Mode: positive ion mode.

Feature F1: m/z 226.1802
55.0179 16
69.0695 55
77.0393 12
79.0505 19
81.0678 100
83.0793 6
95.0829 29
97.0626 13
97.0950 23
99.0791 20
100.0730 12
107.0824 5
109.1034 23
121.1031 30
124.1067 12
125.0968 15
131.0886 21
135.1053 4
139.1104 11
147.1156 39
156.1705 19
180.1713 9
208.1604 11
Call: Composition C13H24NO2+; not identified further. Much of the strong signal is not assigned to this ion. It comes off at 18.1 min.

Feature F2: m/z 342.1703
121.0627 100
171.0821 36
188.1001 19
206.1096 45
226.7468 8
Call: Tentative composition C20H24NO4+. Much of the strong signal is not assigned to this ion. It comes off at 18.1 min.

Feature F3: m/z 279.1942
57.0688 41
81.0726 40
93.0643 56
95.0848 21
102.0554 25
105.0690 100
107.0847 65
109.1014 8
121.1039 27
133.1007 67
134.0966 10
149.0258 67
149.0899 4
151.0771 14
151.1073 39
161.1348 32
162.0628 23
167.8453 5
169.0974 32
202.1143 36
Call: Fragments with one fitting formula: 102.0554 C4H8NO2+, 57.0688 C4H9+. It comes off at 17.8 min.

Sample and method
Species: Streptomyces sp.
Acquired on: 6530A Q-TOF LC/MS
Study design: Extracts of environmental Streptomyces and Nocardia actinobacterial isolates from Mexico were profiled by LC-MS/MS for natural products discovery. The design is a survey of isolates without treatment groups.
Strain: CC228A
Latitude and longitude as deposited: 26.59 N, 102.03 W
Project: Mexican Actinobacterial Isolates
Tags: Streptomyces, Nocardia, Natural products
